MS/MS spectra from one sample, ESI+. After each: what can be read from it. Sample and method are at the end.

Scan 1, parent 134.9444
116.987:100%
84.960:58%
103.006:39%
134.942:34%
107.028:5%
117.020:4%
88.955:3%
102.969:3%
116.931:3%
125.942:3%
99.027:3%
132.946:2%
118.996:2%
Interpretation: Likely inorganic or metal-containing ion. It comes off at 5.3 min.

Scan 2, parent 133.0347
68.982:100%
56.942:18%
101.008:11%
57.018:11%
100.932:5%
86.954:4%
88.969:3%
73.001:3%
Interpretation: Reads as magnesium adduct ion (MgC3H9O4+). It comes off at 5.4 min.

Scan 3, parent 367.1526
188.071:100% C11H10NO2+
332.115:94% C17H18NO6+ (H2O + NH3 lost)
276.125:72%
229.097:67% C13H13N2O2+
202.086:53% C12H12NO2+
156.080:38%
85.028:31% C4H5O2+
258.113:31% C15H16NO3+
349.138:29%
218.064:25%
146.057:24%
210.051:23%
312.347:22%
159.091:21%
97.027:20%
254.079:20% C12H14O6+•
331.132:20%
295.867:20%
Interpretation: [M+H]+ of C17H22N2O7; a weak lead is 1-beta-D-Glucopyranosyl-L-tryptophan, NC(Cc1cn(C2OC(CO)C(O)C(O)C2O)c2ccccc12)C(=O)O or something close to it. This scan alone may not settle the call. It comes off at 5.4 min.
Structure candidates for C17H22N2O7 [M+H]+, most likely first: 1-beta-D-Glucopyranosyl-L-tryptophan, NC(Cc1cn(C2OC(CO)C(O)C(O)C2O)c2ccccc12)C(=O)O: 38%; Tryptophan 2-C-mannoside, NC(Cc1c(C2OC(CO)C(O)C(O)C2O)[nH]c2ccccc12)C(=O)O: 5%; something else: 57%

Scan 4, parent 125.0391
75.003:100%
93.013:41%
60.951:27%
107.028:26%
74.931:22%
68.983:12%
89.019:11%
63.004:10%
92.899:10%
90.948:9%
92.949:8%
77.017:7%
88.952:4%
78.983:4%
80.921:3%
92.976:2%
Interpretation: Reads as aluminium adduct ion (AlC2H10O4+). It comes off at 5.4 min.

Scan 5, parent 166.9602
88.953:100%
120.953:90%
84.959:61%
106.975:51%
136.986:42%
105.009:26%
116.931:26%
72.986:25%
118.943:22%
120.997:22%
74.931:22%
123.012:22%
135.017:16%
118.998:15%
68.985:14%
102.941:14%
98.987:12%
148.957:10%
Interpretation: Likely inorganic or metal-containing ion. It comes off at 5.5 min.

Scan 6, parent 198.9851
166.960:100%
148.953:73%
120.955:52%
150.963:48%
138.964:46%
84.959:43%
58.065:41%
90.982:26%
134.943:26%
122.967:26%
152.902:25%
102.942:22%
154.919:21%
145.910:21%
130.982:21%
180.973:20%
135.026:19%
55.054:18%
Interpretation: Likely inorganic or metal-containing ion. It comes off at 5.5 min.

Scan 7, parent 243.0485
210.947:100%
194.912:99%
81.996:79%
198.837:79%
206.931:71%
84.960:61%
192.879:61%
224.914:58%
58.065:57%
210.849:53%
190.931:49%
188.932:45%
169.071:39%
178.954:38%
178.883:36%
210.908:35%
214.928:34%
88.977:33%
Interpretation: Likely inorganic or metal-containing ion. It comes off at 5.5 min.

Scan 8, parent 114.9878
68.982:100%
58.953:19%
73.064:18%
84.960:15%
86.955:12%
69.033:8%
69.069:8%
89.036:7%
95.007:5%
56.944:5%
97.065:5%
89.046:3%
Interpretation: Likely inorganic or metal-containing ion. It comes off at 5.5 min.

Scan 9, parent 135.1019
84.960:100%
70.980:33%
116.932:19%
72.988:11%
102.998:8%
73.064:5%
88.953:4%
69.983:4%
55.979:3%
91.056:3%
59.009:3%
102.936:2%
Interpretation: Tentative composition C6H15O3+. Some main peaks are unassigned, so the spectrum may be mixed. It comes off at 5.5 min.

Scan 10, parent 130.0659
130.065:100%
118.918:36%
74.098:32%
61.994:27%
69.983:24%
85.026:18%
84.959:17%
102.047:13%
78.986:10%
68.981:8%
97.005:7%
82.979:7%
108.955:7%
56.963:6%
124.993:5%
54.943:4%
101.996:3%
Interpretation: Tentative composition C9H8N+. Possibly formed in the source. It comes off at 5.6 min.

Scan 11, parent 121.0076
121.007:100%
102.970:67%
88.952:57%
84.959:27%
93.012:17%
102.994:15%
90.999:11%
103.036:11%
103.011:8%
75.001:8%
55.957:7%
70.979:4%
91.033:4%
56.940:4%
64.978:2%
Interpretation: Likely inorganic or metal-containing ion. It comes off at 5.6 min.

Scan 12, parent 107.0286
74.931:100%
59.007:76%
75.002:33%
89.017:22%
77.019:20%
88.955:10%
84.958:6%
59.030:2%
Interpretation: Mass differences fit H2O to 89.017, CH2O to 77.019, CH4O to 75.002. No formula scored well. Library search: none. It comes off at 5.6 min.

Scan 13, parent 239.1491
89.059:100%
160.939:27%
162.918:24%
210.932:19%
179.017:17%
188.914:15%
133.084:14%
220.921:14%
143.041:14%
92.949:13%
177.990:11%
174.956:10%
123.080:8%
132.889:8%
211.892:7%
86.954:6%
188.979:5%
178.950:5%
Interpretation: Composition C10H23O6+; not identified further. This scan alone may not settle the call. Some main peaks are unassigned, so the spectrum may be mixed. It comes off at 5.6 min.

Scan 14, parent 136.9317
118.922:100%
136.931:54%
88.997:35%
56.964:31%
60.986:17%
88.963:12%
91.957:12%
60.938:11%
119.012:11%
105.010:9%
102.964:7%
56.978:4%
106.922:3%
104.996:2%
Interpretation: Likely inorganic or metal-containing ion. It comes off at 5.7 min.

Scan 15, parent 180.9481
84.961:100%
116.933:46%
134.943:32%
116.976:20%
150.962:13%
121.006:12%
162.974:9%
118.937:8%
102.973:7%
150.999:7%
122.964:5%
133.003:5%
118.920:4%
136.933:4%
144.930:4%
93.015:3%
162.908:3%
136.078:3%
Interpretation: Likely inorganic or metal-containing ion. It comes off at 5.7 min.

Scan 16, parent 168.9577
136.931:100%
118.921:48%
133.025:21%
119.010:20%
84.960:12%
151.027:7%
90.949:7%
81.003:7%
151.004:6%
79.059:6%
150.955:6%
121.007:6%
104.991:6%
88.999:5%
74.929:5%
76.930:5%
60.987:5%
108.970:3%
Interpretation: Likely inorganic or metal-containing ion. It comes off at 5.7 min.

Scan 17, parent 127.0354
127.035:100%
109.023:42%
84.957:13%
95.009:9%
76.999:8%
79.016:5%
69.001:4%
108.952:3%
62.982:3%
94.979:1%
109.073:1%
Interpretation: Reads as magnesium adduct ion (MgC3H7N2O2+). This scan alone may not settle the call. It comes off at 5.8 min.

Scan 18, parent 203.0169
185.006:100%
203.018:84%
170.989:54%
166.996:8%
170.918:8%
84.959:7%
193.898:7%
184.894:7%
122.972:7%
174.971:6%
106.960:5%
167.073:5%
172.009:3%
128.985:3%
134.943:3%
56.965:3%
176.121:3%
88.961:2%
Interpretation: Likely inorganic or metal-containing ion. This scan alone may not settle the call. It comes off at 5.8 min.

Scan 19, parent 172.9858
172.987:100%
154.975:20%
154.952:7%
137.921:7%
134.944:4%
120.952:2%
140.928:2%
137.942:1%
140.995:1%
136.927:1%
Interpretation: Likely inorganic or metal-containing ion. It comes off at 5.8 min.

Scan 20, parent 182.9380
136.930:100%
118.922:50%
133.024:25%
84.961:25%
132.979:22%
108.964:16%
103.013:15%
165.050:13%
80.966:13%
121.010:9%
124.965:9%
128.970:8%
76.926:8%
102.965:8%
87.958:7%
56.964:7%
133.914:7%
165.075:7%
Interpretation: Likely inorganic or metal-containing ion. It comes off at 5.8 min.

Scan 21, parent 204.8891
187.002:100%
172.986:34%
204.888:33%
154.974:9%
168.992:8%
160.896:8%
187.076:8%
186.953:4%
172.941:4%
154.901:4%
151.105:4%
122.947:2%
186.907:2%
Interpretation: Likely inorganic or metal-containing ion. This scan alone may not settle the call. It comes off at 5.8 min.

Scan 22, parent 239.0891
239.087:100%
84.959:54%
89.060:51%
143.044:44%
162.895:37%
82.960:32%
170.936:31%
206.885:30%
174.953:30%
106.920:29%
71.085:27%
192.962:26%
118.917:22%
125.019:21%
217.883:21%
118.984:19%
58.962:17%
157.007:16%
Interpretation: No formula scored well. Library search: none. It comes off at 5.9 min.

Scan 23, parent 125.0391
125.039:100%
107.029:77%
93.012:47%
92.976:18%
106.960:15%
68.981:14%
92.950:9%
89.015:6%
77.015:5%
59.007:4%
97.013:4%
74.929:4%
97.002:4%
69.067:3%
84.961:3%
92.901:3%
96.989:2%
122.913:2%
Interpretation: Reads as aluminium adduct ion (AlC2H10O4+). It comes off at 5.9 min.

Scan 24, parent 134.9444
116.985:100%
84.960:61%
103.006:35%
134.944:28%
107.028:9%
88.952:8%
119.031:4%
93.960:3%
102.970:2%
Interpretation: Likely inorganic or metal-containing ion. It comes off at 5.9 min.

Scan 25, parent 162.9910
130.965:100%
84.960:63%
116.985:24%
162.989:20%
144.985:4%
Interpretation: Likely inorganic or metal-containing ion. It comes off at 5.9 min.

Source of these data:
Organism or sample type: Mus musculus
Mass spectrometer: 6545 Q-TOF LC/MS
Latitude and longitude as deposited: 40.00 N, 83.02 W
Treatment: no ARDS, untreated
Extract: chloroform-methanol-water (1:3:1)
Material: bronchoalveolar lavage fluid
Health: healthy
Dataset: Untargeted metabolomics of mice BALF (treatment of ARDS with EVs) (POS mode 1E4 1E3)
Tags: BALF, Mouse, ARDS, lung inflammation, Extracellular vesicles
